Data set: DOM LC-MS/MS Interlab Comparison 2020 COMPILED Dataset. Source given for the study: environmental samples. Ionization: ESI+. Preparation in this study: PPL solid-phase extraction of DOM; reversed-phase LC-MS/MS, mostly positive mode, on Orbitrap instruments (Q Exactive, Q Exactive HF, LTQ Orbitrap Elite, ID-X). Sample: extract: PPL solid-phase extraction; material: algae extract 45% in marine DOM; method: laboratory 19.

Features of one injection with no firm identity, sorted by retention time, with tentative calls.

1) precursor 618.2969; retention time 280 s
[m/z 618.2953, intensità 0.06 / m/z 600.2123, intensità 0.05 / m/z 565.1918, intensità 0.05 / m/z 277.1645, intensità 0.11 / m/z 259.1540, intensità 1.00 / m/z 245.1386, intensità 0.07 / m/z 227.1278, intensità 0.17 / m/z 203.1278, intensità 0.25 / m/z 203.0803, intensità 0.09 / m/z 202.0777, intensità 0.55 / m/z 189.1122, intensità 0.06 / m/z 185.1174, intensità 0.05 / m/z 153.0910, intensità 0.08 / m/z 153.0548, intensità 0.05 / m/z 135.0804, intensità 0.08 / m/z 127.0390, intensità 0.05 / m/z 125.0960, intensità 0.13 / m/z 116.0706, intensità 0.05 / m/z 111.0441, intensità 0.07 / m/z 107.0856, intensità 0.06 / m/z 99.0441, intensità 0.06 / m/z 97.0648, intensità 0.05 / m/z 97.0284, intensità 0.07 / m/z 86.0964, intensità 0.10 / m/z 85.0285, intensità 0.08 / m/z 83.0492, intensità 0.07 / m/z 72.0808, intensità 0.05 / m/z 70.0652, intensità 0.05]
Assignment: Fragments with one fitting formula: 153.0910 C9H13O2+, 153.0548 C8H9O3+, 135.0804 C9H11O+, 127.0390 C6H7O3+, 125.0960 C8H13O+, 111.0441 C6H7O2+, 107.0856 C8H11+, 99.0441 C5H7O2+, 97.0648 C6H9O+, 97.0284 C5H5O2+, 86.0964 C5H12N+, 85.0285 C4H5O2+, 83.0492 C5H7O+, 72.0808 C4H10N+, 70.0652 C4H8N+.

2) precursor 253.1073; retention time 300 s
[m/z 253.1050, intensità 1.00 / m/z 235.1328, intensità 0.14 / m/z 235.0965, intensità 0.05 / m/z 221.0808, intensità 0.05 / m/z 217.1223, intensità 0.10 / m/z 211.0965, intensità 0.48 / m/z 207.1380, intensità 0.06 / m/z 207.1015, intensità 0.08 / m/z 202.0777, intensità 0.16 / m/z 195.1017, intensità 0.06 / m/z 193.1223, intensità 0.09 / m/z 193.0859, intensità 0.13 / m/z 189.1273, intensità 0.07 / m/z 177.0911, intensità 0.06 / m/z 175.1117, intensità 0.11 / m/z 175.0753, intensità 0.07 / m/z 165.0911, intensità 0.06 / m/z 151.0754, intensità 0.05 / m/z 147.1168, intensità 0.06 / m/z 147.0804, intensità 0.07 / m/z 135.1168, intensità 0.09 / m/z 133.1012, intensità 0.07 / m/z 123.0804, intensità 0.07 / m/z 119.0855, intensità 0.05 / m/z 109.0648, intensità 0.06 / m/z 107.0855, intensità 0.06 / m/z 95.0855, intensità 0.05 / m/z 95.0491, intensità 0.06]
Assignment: Losses from the precursor: H2O to 235.0965, C2H2O to 211.0965, CH2O2 to 207.1015, C2H4O2 to 193.0859. Fragments with one fitting formula: 165.0911 C10H13O2+, 151.0754 C9H11O2+, 147.1168 C11H15+, 135.1168 C10H15+, 133.1012 C10H13+, 119.0855 C9H11+, 109.0648 C7H9O+, 107.0855 C8H11+, 95.0855 C7H11+, 95.0491 C6H7O+.

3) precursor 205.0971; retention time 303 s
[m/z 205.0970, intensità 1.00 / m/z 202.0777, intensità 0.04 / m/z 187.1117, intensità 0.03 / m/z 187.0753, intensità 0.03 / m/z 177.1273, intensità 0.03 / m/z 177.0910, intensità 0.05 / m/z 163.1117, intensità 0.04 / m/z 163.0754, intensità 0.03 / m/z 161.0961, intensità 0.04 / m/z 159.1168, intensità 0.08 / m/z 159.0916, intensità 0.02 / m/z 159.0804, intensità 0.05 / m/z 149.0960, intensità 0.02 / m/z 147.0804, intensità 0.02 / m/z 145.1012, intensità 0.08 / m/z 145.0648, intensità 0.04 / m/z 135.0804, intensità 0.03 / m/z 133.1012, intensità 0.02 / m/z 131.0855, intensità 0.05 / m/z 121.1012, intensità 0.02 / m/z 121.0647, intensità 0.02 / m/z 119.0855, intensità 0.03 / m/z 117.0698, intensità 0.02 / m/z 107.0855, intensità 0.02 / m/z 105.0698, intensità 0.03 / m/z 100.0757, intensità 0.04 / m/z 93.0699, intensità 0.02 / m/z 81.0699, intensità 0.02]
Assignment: Ion C11H13N2O2+, likely [M+H]+ of C11H12N2O2; structure open.

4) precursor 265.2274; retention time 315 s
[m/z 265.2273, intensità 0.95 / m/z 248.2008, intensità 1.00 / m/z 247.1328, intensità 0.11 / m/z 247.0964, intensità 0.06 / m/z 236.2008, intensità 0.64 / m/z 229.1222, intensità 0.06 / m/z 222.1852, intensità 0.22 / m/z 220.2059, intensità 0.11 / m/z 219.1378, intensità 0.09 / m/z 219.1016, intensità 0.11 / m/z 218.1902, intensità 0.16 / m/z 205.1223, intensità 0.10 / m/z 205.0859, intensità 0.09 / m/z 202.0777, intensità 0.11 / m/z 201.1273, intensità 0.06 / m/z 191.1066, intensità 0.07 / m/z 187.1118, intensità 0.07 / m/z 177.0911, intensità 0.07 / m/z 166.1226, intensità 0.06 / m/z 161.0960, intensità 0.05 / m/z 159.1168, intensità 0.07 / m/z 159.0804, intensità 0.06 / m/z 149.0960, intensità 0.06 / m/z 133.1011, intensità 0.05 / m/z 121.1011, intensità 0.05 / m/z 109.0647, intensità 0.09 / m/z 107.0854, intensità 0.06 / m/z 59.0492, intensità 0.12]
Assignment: Ion formula probably C16H29N2O+. (p = 0.59).
Peaks: 59.0492 = C3H7O+; 107.0854 = C8H11+; 109.0647 = C7H9O+; 133.1011 = C10H13+; 149.0960 = C10H13O+; 166.1226 = C10H16NO+; 218.1902 = C15H24N+; 220.2059 = C15H26N+; 222.1852 = C14H24NO+; 236.2008 = C15H26NO+; 248.2008 = C16H26NO+; 265.2273 = precursor

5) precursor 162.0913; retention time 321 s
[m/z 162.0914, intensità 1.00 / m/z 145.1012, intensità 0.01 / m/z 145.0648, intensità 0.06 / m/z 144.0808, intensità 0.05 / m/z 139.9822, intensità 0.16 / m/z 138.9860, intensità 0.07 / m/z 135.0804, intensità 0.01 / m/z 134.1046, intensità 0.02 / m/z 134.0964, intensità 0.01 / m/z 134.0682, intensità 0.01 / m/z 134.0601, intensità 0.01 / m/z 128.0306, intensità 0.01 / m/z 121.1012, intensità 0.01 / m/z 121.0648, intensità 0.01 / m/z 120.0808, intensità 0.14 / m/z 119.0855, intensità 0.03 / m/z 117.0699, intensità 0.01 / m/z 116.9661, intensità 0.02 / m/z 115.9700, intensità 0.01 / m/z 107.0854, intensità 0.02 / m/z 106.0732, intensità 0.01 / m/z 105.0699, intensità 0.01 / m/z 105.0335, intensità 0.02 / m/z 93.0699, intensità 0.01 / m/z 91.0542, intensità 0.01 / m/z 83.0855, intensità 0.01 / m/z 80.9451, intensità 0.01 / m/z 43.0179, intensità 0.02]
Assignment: Ion formula probably C10H12NO+. (p = 0.89).
Peaks: 43.0179 = C2H3O+; 91.0542 = C7H7+; 93.0699 = C7H9+; 105.0335 = C7H5O+; 105.0699 = C8H9+; 107.0854 = C8H11+; 117.0699 = C9H9+; 119.0855 = C9H11+; 120.0808 = C8H10N+; 121.0648 = C8H9O+; 134.0601 = C8H8NO+; 134.0964 = C9H12N+; 135.0804 = C9H11O+; 144.0808 = C10H10N+; 145.0648 = C10H9O+; 162.0914 = precursor

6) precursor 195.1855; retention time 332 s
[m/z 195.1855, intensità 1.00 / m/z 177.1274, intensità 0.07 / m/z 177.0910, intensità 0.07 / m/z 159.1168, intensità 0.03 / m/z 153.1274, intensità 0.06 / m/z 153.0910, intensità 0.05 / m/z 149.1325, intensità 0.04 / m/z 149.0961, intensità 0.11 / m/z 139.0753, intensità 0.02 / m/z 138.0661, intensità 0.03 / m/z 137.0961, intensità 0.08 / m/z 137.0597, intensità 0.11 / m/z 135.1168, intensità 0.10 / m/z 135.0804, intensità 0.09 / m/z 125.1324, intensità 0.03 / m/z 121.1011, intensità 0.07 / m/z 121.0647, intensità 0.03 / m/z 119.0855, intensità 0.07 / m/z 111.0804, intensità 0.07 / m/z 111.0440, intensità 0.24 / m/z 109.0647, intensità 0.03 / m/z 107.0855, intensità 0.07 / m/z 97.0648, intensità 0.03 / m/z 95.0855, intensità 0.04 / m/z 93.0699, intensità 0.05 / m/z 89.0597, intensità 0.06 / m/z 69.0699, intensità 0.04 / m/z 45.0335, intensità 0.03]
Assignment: Ion formula probably C12H23N2+. Another ion of the same compound would help confirm this.

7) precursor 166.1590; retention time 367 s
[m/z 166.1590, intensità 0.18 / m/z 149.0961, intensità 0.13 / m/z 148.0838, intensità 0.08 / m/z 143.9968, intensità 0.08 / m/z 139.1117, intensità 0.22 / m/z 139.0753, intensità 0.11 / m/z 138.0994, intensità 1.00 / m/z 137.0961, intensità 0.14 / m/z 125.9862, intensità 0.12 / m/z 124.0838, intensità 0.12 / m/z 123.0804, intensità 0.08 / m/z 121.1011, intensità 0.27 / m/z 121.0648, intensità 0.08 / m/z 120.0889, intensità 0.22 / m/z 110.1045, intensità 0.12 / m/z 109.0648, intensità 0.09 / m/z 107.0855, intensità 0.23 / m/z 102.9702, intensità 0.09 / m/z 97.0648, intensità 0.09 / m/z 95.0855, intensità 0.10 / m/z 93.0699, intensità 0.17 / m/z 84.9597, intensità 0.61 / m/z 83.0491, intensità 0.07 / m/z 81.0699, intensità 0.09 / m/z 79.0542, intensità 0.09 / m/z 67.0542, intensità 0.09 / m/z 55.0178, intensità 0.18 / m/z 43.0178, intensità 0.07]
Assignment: Ion formula probably C11H20N+. May be an in-source fragment. Some main peaks are unassigned, so the spectrum may be mixed.

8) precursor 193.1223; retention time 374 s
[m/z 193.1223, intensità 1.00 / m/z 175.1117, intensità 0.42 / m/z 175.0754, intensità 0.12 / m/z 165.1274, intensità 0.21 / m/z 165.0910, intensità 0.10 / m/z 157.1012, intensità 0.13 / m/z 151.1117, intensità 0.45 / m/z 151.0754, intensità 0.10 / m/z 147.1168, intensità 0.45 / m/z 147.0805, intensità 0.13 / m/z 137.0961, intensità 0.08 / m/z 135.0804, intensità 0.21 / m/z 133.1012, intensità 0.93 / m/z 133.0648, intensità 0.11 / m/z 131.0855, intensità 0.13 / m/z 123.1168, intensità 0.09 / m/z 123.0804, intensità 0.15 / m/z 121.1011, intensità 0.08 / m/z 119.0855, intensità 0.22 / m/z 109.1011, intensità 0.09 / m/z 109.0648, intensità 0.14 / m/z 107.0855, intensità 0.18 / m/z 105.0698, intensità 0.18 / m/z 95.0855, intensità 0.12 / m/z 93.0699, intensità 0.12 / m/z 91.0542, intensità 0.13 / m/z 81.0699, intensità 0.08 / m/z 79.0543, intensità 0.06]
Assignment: Likely Jasmonic acid, CCC=CCC1C(=O)CCC1CC(=O)O (C12H18O3, [M+H-H2O]+). (p = 0.73).
Ranked candidates for C12H18O3 [M+H-H2O]+: Jasmonic acid, CCC=CCC1C(=O)CCC1CC(=O)O 0.73; not listed 0.27
Peaks: 79.0543 = C6H7+; 81.0699 = C6H9+; 91.0542 = C7H7+; 93.0699 = C7H9+; 95.0855 = C7H11+; 105.0698 = C8H9+; 107.0855 = C8H11+; 109.0648 = C7H9O+; 109.1011 = C8H13+; 119.0855 = C9H11+; 131.0855 = C10H11+; 133.0648 = C9H9O+; 133.1012 = C10H13+; 135.0804 = C9H11O+; 147.0805 = C10H11O+; 147.1168 = C11H15+; 151.0754 = C9H11O2+; 151.1117 = C10H15O+; 157.1012 = C12H13+; 165.0910 = C10H13O2+; 165.1274 = C11H17O+; 175.1117 = C12H15O+; 193.1223 = precursor

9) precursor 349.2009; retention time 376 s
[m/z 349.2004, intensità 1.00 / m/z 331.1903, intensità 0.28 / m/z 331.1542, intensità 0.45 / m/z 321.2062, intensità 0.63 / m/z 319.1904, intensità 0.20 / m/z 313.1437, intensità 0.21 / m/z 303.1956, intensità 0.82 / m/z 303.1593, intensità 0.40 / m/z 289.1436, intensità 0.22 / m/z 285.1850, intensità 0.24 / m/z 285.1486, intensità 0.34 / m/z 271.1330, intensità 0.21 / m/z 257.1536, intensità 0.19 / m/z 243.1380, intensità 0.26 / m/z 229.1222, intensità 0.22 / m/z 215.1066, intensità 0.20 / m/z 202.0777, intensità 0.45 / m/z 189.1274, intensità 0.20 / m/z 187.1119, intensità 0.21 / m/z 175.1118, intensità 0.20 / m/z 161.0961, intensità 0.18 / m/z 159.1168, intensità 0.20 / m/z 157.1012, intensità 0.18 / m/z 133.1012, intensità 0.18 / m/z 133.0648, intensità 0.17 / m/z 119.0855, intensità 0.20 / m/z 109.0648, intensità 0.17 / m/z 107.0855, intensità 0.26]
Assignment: Ion C20H29O5+, likely [M+H]+ of C20H28O5; structure open. (p = 0.72).
Peaks: 107.0855 = C8H11+; 109.0648 = C7H9O+; 119.0855 = C9H11+; 133.0648 = C9H9O+; 133.1012 = C10H13+; 157.1012 = C12H13+; 159.1168 = C12H15+; 161.0961 = C11H13O+; 175.1118 = C12H15O+; 187.1119 = C13H15O+; 189.1274 = C13H17O+; 215.1066 = C14H15O2+; 229.1222 = C15H17O2+; 243.1380 = C16H19O2+; 257.1536 = C17H21O2+; 271.1330 = C17H19O3+; 285.1486 = C18H21O3+; 285.1850 = C19H25O2+; 289.1436 = C17H21O4+; 303.1593 = C18H23O4+; 303.1956 = C19H27O3+; 319.1904 = C19H27O4+; 321.2062 = C19H29O4+; 331.1903 = C20H27O4+; 349.2004 = precursor

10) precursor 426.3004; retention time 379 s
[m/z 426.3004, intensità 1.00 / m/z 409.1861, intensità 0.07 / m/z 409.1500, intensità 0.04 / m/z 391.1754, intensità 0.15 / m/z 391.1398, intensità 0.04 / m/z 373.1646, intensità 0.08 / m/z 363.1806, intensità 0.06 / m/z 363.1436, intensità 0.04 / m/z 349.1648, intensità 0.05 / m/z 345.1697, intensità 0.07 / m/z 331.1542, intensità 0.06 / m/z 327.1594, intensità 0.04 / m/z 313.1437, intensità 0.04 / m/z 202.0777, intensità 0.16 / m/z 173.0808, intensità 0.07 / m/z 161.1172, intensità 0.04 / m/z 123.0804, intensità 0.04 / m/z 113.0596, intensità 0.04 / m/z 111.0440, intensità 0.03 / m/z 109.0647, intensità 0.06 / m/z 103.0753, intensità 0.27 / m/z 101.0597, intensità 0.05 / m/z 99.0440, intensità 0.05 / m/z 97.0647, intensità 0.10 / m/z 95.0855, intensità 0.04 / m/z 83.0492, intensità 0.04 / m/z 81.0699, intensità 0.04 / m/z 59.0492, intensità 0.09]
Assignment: Ion formula probably C27H40NO3+. (p = 0.62).
Peaks: 59.0492 = C3H7O+; 81.0699 = C6H9+; 83.0492 = C5H7O+; 95.0855 = C7H11+; 97.0647 = C6H9O+; 99.0440 = C5H7O2+; 101.0597 = C5H9O2+; 103.0753 = C5H11O2+; 109.0647 = C7H9O+; 111.0440 = C6H7O2+; 113.0596 = C6H9O2+; 161.1172 = C8H17O3+; 426.3004 = precursor

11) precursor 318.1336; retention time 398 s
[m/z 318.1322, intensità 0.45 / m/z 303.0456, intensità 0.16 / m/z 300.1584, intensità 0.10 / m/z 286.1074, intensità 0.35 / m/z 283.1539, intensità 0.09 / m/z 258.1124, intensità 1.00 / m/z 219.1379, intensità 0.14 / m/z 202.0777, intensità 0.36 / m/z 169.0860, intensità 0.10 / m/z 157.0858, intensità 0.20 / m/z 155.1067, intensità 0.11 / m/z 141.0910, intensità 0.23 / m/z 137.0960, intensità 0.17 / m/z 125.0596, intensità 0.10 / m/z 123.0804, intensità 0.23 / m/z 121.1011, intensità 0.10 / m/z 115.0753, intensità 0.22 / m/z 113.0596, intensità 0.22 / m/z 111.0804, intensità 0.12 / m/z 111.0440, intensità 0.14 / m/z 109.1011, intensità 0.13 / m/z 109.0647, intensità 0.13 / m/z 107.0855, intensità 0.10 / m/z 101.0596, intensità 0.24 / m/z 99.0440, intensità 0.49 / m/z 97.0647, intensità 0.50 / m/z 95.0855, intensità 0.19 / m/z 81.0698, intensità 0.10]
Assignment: Ion C17H20NO5+, likely [M+H]+ of C17H19NO5; structure open. (p = 0.77).
Peaks: 81.0698 = C6H9+; 95.0855 = C7H11+; 97.0647 = C6H9O+; 99.0440 = C5H7O2+; 101.0596 = C5H9O2+; 107.0855 = C8H11+; 109.0647 = C7H9O+; 109.1011 = C8H13+; 111.0440 = C6H7O2+; 111.0804 = C7H11O+; 113.0596 = C6H9O2+; 115.0753 = C6H11O2+; 125.0596 = C7H9O2+; 141.0910 = C8H13O2+; 155.1067 = C9H15O2+; 157.0858 = C8H13O3+; 169.0860 = C9H13O3+; 219.1379 = C14H19O2+; 258.1124 = C15H16NO3+; 286.1074 = C16H16NO4+; 318.1322 = precursor

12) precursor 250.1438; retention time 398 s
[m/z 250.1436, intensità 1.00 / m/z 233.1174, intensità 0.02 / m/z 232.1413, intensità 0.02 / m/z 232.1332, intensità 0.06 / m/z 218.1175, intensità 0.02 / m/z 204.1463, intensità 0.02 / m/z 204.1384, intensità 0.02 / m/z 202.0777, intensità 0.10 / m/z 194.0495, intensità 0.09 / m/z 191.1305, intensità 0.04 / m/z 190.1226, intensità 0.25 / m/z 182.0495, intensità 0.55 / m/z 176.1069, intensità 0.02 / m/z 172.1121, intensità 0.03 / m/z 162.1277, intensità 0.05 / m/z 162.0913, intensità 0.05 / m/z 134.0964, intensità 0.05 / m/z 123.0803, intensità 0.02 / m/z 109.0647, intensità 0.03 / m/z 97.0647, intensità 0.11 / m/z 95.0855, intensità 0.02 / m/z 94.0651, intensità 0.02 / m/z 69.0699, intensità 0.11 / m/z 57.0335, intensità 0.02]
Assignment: Ion formula C14H20NO3+; adduct and structure open.

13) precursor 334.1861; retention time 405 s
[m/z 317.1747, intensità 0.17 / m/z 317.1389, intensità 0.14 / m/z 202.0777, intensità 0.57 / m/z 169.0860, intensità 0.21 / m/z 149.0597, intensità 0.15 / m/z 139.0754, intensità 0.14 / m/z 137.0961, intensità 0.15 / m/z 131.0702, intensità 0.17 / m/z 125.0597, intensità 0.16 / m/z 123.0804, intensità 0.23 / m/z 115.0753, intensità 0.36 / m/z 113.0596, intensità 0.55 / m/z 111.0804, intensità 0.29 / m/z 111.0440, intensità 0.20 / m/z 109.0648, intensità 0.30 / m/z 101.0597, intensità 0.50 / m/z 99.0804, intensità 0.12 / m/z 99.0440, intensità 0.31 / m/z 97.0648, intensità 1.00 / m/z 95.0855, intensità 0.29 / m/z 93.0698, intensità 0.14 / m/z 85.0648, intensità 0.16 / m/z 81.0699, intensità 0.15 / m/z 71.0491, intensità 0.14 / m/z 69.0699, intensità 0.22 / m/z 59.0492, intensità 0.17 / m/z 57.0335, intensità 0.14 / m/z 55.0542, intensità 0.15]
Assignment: Ion C15H28NO7+, likely [M+NH4]+ of C15H24O7; structure open. (p = 0.89).
Peaks: 55.0542 = C4H7+; 57.0335 = C3H5O+; 59.0492 = C3H7O+; 69.0699 = C5H9+; 71.0491 = C4H7O+; 81.0699 = C6H9+; 85.0648 = C5H9O+; 93.0698 = C7H9+; 95.0855 = C7H11+; 97.0648 = C6H9O+; 99.0440 = C5H7O2+; 99.0804 = C6H11O+; 101.0597 = C5H9O2+; 109.0648 = C7H9O+; 111.0440 = C6H7O2+; 111.0804 = C7H11O+; 113.0596 = C6H9O2+; 115.0753 = C6H11O2+; 125.0597 = C7H9O2+; 131.0702 = C6H11O3+; 139.0754 = C8H11O2+; 149.0597 = C9H9O2+; 169.0860 = C9H13O3+

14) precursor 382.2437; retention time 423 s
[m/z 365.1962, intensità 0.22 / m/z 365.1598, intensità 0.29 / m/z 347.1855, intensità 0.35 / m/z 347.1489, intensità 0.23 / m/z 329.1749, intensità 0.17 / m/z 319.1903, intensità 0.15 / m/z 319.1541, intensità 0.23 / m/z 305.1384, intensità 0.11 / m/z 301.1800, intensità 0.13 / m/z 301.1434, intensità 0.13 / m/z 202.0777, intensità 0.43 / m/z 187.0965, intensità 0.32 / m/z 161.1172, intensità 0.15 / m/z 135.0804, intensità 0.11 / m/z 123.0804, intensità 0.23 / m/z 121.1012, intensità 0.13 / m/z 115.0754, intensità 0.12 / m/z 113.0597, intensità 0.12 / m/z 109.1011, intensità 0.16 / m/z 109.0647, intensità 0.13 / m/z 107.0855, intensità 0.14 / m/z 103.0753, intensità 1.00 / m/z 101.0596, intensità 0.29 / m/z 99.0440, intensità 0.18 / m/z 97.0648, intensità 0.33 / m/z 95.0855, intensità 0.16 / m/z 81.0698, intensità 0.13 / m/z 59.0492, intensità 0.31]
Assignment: Ion C17H36NO8+, likely [M+NH4]+ of C17H32O8; structure open. A better scan would help confirm this. (p = 0.88).
Peaks: 59.0492 = C3H7O+; 81.0698 = C6H9+; 95.0855 = C7H11+; 97.0648 = C6H9O+; 99.0440 = C5H7O2+; 101.0596 = C5H9O2+; 103.0753 = C5H11O2+; 107.0855 = C8H11+; 109.0647 = C7H9O+; 109.1011 = C8H13+; 113.0597 = C6H9O2+; 115.0754 = C6H11O2+; 135.0804 = C9H11O+; 161.1172 = C8H17O3+; 187.0965 = C9H15O4+

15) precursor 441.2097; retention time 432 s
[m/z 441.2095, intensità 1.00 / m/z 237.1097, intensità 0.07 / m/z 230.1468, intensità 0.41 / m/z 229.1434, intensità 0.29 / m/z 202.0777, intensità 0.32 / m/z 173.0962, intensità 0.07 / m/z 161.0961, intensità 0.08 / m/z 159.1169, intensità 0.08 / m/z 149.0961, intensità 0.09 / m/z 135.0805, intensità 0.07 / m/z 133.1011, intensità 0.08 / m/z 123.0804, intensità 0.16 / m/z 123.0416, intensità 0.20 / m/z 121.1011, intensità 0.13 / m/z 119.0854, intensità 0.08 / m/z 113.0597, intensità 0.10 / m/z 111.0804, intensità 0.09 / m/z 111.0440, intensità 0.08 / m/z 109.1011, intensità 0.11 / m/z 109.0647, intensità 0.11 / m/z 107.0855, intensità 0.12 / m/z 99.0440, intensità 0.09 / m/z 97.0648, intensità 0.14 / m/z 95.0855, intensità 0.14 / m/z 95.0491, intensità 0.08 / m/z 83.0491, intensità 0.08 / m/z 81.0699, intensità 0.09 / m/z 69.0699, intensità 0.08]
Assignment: Ion formula probably C20H34NaO9+. This spectrum alone may not be enough to confirm it. (p = 0.56).
Peaks: 69.0699 = C5H9+; 81.0699 = C6H9+; 83.0491 = C5H7O+; 95.0491 = C6H7O+; 95.0855 = C7H11+; 97.0648 = C6H9O+; 99.0440 = C5H7O2+; 107.0855 = C8H11+; 109.0647 = C7H9O+; 109.1011 = C8H13+; 111.0440 = C6H7O2+; 111.0804 = C7H11O+; 113.0597 = C6H9O2+; 119.0854 = C9H11+; 123.0416 = C5H8NaO2+; 133.1011 = C10H13+; 135.0805 = C9H11O+; 149.0961 = C10H13O+; 159.1169 = C12H15+; 161.0961 = C11H13O+; 173.0962 = C12H13O+; 229.1434 = C12H21O4+; 237.1097 = C11H18NaO4+; 441.2095 = precursor
